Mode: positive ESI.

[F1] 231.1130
strong (>30%): 158.0957 [C11H12N+] 143.0724 [C10H9N+•] 159.0999
medium (5-30%): 188.0681 231.1134 [precursor] 214.0862 [C13H12NO2+] 144.0783 168.0798 [C12H10N+] 154.0652 [C11H8N+] 130.0658 [C9H8N+ indolylmethyl (quinolinium)] 157.0872 156.0812 [C11H10N+] 215.0862 167.0724 189.0724 128.0488 [C9H6N+] 117.0580 196.0766 [C13H10NO+] 187.0828 146.0574 170.0921 155.0712 145.0744 185.1033
weak (<5%): 172.0723
Call: Likely Tetrahydroharman-3-carboxylic acid, CC1NC(C(=O)O)Cc2c1[nH]c1ccccc21 (C13H14N2O2, [M+H]+). Likely class: Harmala alkaloids. Retention 2.8 min.
Possible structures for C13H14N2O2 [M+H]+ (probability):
Tetrahydroharman-3-carboxylic acid, CC1NC(C(=O)O)Cc2c1[nH]c1ccccc21 (72%)
CC1c2c([nH]c3ccccc23)CNC1C(=O)O (4%)
other (24%)

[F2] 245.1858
strong (>30%): 245.1854 [precursor]
medium (5-30%): 132.1017 [C6H14NO2+] 112.0758 [C6H10NO+] 228.1585 [C12H22NO3+] 199.1817 227.1716 200.1826 130.0855 [C6H12NO2+] 182.1518 185.1046 196.0682
Call: C12H25N2O3+; most likely C12H24N2O3 as [M+H]+. No structure assigned. Likely class: Carboxylic acids and derivatives. Retention 2.9 min.
Possible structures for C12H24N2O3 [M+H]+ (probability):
2-amino-6-(hexanoylamino)hexanoic acid, CCCCCC(=O)NCCCCC(N)C(=O)O (16%)
other (84%)

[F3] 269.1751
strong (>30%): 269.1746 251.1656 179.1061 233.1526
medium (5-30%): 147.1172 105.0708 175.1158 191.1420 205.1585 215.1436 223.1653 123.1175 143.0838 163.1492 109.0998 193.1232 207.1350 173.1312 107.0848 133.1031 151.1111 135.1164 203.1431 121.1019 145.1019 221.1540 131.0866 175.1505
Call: Neutral losses: 2 H2O to 233.1526, 3 H2O to 215.1436, CH2O2 + H2O to 205.1585, C6H10O4 to 123.1175. Small ions: 147.1172 C11H15+, 135.1164 C10H15+, 123.1175 C9H15+, 121.1019 C9H13+, 107.0848 C8H11+. Formula: undetermined. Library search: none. Retention 3.2 min.

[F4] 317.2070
strong (>30%): 158.1171 [C8H16NO2+] 317.2057 [precursor]
medium (5-30%): 271.2012 [C14H27N2O3+] 112.1126 [C7H14N+] 159.1213 315.1476 110.0713 187.1019 244.1685 120.0818 129.1022 [C6H13N2O+] 167.1183 [C9H15N2O+] 201.1233 [C9H17N2O3+] 299.1348 189.0866 [C7H13N2O4+] 241.1182 113.0709 [C5H9N2O+] 261.1568 272.2026 160.0419 112.0887 247.2428 240.1148 213.1111 [C11H17O4+] 255.1107 147.1118 [C6H15N2O2+] 246.1794
Call: C15H29N2O5+; most likely C15H28N2O5 as [M+H]+. No structure assigned. Likely class: Carboxylic acids and derivatives. Retention 3.2 min.

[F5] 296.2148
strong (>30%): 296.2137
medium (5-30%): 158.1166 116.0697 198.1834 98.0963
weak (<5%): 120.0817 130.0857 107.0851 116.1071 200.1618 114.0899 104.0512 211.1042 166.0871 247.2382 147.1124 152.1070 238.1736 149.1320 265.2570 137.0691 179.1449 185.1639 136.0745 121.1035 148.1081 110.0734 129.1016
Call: Small ions: 149.1320 C11H17+, 107.0851 C8H11+, 98.0963 C6H12N+. Formula: undetermined. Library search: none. Retention 3.2 min.

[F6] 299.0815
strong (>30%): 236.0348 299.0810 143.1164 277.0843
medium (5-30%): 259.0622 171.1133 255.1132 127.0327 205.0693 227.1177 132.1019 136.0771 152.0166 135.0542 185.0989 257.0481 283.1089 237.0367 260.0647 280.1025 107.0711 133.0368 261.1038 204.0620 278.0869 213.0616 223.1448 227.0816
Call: Small ions: 107.0711 C4H11O3+. Formula: undetermined. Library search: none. Retention 3.4 min.

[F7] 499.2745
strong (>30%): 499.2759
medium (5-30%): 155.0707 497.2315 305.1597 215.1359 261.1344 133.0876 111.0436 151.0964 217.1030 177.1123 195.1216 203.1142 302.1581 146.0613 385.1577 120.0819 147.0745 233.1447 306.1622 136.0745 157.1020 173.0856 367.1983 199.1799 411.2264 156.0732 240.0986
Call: Small ions: 157.1020 C12H13+, 155.0707 C8H11O3+. Formula: undetermined. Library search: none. Retention 3.4 min.

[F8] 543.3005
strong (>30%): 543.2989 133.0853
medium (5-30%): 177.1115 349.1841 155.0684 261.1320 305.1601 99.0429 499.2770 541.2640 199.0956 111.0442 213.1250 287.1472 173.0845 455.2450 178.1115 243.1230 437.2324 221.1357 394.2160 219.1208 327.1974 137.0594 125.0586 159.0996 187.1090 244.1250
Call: Small ions: 111.0442 C6H7O2+. Formula: undetermined. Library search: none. Retention 3.5 min.

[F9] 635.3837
strong (>30%): 635.3847 [precursor] 133.0862 [C6H13O3+ (*CCOCCOCCO)] 177.1123 [C8H17O4+ (*CCOCCOCCOCCO)] 221.1383 [C10H21O5+ (*CCOCCOCCOCCOCCO)]
medium (5-30%): 265.1653 [C12H25O6+ (*CCOCCOCCOCCOCCOCCO)] 309.1901 [C14H29O7+ (*CCOCCOCCOCCOCCOCCOCCO)] 503.2988 397.2460 591.3562 [C26H55O14+] 213.1229 353.2216 547.3362 222.1449 485.2925 [C22H45O11+ (*CCOCCOCCOCCOCCOCCOCCOCCOCCOCCOCCO)] 415.2536 [C18H39O10+ (*OCCOCCOCCOCCOCCOCCOCCOCCOCCO)] 529.3209 [C24H49O12+ (*CCOCCOCCOCCOCCOCCOCCOCCOCCOCCOCCOCCO)] 310.1980 175.0935 318.1889 178.1144 131.0690 134.0890 329.1409
weak (<5%): 354.2180 307.1707 [C21H23O2+] 279.1386 [C19H19O2+] 138.0521 371.2281 [C16H35O9+ (*OCCOCCOCCOCCOCCOCCOCCOCCO)]
Call: Likely HO-PEG14-OH, OCCOCCOCCOCCOCCOCCOCCOCCOCCOCCOCCOCCOCCOCCO (C28H58O15, [M+H]+). Likely class: Organooxygen compounds. Retention 3.7 min.
Possible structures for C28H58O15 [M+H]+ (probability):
HO-PEG14-OH, OCCOCCOCCOCCOCCOCCOCCOCCOCCOCCOCCOCCOCCOCCO (85%)
other (15%)

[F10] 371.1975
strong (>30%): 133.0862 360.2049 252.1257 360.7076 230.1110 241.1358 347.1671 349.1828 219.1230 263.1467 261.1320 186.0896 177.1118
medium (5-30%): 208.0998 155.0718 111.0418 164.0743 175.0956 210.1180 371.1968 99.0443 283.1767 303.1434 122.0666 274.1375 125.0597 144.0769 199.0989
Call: Small ions: 133.0862 C6H13O3+, 99.0443 C5H7O2+. Formula: undetermined. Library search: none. Retention 3.8 min.

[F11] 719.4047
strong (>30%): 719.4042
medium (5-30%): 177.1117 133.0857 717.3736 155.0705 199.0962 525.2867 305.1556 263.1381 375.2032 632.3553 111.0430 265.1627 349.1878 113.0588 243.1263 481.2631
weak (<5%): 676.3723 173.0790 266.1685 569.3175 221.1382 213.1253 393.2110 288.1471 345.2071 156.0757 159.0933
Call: Small ions: 155.0705 C8H11O3+. Formula: undetermined. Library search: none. Retention 3.8 min.

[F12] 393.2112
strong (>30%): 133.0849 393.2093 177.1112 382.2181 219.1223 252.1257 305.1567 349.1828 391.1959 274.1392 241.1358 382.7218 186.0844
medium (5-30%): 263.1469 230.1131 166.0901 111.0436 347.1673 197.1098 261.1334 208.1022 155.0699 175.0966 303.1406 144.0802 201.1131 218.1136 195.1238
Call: Small ions: 144.0802 C10H10N+. Formula: undetermined. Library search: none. Retention 3.8 min.

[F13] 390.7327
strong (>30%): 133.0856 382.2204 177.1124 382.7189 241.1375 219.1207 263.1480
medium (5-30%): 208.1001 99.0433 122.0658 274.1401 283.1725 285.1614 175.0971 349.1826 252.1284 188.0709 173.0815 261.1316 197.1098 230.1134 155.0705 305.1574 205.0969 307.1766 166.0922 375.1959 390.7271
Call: Small ions: 155.0705 C8H11O3+. Formula: undetermined. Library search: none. Retention 3.8 min.

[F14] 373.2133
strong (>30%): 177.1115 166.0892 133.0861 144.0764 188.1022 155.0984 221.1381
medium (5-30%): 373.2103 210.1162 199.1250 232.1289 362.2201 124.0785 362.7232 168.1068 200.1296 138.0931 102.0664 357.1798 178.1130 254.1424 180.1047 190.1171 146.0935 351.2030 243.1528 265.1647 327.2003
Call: Small ions: 144.0764 C5H10N3O2+, 133.0861 C6H13O3+. Formula: undetermined. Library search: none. Retention 3.8 min.

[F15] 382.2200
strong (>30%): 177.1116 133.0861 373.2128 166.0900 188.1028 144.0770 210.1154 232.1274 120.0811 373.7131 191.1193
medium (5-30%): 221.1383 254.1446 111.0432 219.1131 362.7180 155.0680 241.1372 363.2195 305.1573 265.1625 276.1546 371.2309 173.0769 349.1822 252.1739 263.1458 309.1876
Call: Small ions: 133.0861 C6H13O3+, 120.0811 C8H10N+. Formula: undetermined. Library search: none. Retention 3.8 min.

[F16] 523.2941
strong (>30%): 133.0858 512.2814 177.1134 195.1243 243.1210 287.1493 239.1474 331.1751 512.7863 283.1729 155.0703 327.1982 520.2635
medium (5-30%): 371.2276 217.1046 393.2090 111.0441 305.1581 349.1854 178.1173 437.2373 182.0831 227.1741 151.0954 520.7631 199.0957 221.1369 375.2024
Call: Small ions: 155.0703 C8H11O3+. Formula: undetermined. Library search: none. Retention 3.9 min.

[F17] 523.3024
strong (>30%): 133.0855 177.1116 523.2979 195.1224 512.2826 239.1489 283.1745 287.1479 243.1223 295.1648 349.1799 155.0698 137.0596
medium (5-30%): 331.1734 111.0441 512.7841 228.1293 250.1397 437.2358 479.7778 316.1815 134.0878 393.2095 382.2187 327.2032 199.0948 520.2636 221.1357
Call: Small ions: 111.0441 C6H7O2+. Formula: undetermined. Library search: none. Retention 3.9 min.

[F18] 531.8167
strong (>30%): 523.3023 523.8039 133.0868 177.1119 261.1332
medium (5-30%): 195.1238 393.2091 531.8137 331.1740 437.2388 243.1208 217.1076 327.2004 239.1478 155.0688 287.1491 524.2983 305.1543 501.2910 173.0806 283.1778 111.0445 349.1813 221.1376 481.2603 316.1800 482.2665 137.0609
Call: Small ions: 133.0868 C6H13O3+, 111.0445 C6H7O2+. Formula: undetermined. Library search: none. Retention 3.9 min.

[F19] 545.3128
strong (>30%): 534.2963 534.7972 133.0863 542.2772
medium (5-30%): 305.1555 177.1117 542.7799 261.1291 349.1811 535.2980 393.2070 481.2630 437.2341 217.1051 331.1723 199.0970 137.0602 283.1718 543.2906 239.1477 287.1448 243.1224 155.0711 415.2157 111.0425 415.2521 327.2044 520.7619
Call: Small ions: 155.0711 C8H11O3+, 133.0863 C6H13O3+. Formula: undetermined. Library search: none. Retention 3.9 min.

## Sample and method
Organism or sample type: Homo sapiens
MS platform: maXis
Study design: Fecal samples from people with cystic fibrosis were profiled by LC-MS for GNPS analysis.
Material: feces
Clinical group: cystic fibrosis
Dataset: CF Fecal study
